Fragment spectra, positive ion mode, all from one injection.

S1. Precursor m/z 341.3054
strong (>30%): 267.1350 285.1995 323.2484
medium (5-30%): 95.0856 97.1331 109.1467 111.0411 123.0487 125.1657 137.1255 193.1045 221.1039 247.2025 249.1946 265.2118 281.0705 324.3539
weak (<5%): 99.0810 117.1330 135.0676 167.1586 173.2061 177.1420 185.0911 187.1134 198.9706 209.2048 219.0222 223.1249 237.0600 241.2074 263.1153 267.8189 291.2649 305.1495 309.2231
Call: Ion formula probably C21H41O3+. tR 16.6 min.

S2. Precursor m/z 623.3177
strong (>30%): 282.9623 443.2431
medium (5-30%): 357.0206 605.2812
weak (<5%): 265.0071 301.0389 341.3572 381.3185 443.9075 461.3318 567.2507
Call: The ion is C27H53NaO12P+. A better scan would help confirm this. tR 16.7 min.

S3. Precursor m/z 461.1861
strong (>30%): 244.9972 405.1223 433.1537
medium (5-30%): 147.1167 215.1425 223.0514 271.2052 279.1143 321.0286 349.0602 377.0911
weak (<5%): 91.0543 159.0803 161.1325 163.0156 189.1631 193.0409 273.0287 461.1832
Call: Ion formula probably C21H35O7P2+. Another ion of the same compound would help confirm this. (p = 0.64). tR 16.7 min.
Peaks: 147.1167: C11H15+; 215.1425: C15H19O+; 223.0514: C11H12O3P+; 244.9972: C5H11O7P2+; 271.2052: C19H27O+; 279.1143: C15H20O3P+; 321.0286: C11H15O7P2+; 349.0602: C13H19O7P2+; 377.0911: C15H23O7P2+; 405.1223: C17H27O7P2+; 433.1537: C19H31O7P2+; 461.1832: C21H35O7P2+ (precursor)

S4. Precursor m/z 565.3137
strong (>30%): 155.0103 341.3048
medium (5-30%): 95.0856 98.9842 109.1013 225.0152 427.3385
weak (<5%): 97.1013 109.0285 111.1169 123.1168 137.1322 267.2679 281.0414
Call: Ion formula probably C27H50O10P+. Likely class: Glycerophospholipids. (p = 0.89). tR 16.8 min.
Peaks: 95.0856: C7H11+; 97.1013: C7H13+; 98.9842: H4O4P+; 109.0285: C6H5O2+; 109.1013: C8H13+; 123.1168: C9H15+; 155.0103: C3H8O5P+; 225.0152: C6H10O7P+; 341.3048: C21H41O3+

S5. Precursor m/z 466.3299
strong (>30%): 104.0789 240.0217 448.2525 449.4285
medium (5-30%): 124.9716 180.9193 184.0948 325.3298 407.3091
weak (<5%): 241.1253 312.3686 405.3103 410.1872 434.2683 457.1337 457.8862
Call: The ion is C23H49NO6P+. A better scan would help confirm this. tR 16.8 min.

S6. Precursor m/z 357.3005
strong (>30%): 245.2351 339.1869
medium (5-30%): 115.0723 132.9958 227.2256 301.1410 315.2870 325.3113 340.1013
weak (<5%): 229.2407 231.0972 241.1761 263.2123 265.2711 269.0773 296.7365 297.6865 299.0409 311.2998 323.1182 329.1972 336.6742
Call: Ion formula probably C21H41O4+. Much of the strong signal is not assigned to this ion. tR 16.9 min.

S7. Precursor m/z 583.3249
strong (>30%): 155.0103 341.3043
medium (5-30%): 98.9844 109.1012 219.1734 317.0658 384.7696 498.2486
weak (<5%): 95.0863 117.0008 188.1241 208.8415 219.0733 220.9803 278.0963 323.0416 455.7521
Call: Tentatively the lipid LPI 18:0 (C27H53O12P, [M+H-H2O]+). (p = 0.61). tR 16.9 min.
Peaks: 95.0863: C7H11+; 98.9844: H4O4P+; 109.1012: C8H13+; 155.0103: C3H8O5P+; 219.1734: C15H23O+; 341.3043: C21H41O3+

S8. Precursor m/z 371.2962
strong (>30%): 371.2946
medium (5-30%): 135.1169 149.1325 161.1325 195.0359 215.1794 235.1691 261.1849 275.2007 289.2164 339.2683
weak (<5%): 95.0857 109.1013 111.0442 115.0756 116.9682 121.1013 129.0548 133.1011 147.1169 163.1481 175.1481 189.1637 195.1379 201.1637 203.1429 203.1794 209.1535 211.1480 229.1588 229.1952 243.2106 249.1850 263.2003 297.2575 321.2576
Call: The ion is C25H39O2+. Likely class: Steroids and steroid derivatives. (p = 1.00). tR 17.0 min.
Peaks: 95.0857: C7H11+; 109.1013: C8H13+; 111.0442: C6H7O2+; 115.0756: C6H11O2+; 121.1013: C9H13+; 133.1011: C10H13+; 135.1169: C10H15+; 147.1169: C11H15+; 149.1325: C11H17+; 161.1325: C12H17+; 163.1481: C12H19+; 175.1481: C13H19+; 189.1637: C14H21+; 195.1379: C12H19O2+; 201.1637: C15H21+; 203.1429: C14H19O+; 203.1794: C15H23+; 209.1535: C13H21O2+; 211.1480: C16H19+; 215.1794: C16H23+; 229.1588: C16H21O+; 229.1952: C17H25+; 235.1691: C15H23O2+; 243.2106: C18H27+; 249.1850: C16H25O2+; 261.1849: C17H25O2+; 263.2003: C17H27O2+; 275.2007: C18H27O2+; 289.2164: C19H29O2+; 297.2575: C22H33+; 321.2576: C24H33+; 339.2683: C24H35O+; 371.2946: C25H39O2+ (precursor)

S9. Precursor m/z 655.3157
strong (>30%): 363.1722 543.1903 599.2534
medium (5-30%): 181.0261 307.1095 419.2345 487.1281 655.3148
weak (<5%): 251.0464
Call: Neutral losses: C4H8 to 599.2534. Candidate ion formulas, none certain: C40H44N2NaO5+, score 0.38. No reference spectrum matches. tR 17.1 min.

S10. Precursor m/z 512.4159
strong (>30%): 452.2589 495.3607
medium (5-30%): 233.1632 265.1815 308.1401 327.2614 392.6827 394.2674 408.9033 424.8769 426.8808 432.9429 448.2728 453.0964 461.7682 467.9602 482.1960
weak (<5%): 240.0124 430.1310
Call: The ion is C26H58NO8+. A better scan would help confirm this. Much of the strong signal is not assigned to this ion. tR 17.2 min.

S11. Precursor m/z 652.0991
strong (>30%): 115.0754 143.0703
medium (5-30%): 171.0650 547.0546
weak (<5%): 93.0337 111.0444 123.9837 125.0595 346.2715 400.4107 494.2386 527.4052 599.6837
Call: Candidate ion formulas, none certain: C23H26NO21+, score 0.68. Assuming C23H26NO21+: main product ions: 547.0546 C20H19O18+, 171.0650 C8H11O4+, 143.0703 C7H11O3+, 125.0595 C7H9O2+, 115.0754 C6H11O2+. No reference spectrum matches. tR 17.3 min.

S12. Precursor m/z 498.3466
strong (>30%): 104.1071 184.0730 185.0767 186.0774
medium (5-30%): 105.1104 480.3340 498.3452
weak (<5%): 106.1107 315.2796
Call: Ion formula probably C24H51NO7P+. Likely class: Glycerophospholipids. The selected precursor is its M+2 isotope peak. (p = 0.86). tR 17.3 min.

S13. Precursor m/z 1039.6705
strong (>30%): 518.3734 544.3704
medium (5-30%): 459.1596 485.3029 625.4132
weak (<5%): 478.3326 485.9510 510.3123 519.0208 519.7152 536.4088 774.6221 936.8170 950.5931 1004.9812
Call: Tentatively the lipid LPC 18:2 (C26H50NO7P, [2M+H]+). Another ion of the same compound would help confirm this. (p = 0.68). tR 17.5 min.
Peaks: 518.3734: C24H58NO6P2+

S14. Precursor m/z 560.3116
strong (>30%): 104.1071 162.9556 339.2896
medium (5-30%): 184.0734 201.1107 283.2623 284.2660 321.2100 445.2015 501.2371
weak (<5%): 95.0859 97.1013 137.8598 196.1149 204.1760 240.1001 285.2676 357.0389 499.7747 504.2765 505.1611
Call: Tentatively the lipid LPC 18:1 (C26H52NO7P, [M+K]+). (p = 0.67). tR 17.6 min.
Peaks: 104.1071: C5H14NO+; 162.9556: C2H5KO4P+; 283.2623: C18H35O2+; 339.2896: C21H39O3+; 501.2371: C23H43KO7P+

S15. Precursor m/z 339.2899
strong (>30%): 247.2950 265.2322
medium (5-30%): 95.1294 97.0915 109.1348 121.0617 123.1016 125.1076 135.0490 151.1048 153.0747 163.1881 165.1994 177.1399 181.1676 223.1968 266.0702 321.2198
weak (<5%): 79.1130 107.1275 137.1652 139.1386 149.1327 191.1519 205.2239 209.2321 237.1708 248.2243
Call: The ion is C21H39O3+. A better scan would help confirm this. Much of the strong signal is not assigned to this ion. tR 17.8 min.

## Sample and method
Organism or sample type: Homo sapiens
Acquired on: LTQ Orbitrap Velos
Preparation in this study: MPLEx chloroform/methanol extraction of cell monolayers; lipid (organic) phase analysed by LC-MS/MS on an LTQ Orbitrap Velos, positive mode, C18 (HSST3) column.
Run details: time: 36 h; treatment: mock infection; method: lipidomics LC-MS/MS, positive mode, C18 column, LTQ Orbitrap Velos; strain: Calu-3; material: cultured lung cells, lipid extract; extract: MPLEx chloroform/methanol, organic phase (lipids)
Dataset: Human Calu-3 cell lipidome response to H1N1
Keywords: omics, lipidomics, H7N9
Repository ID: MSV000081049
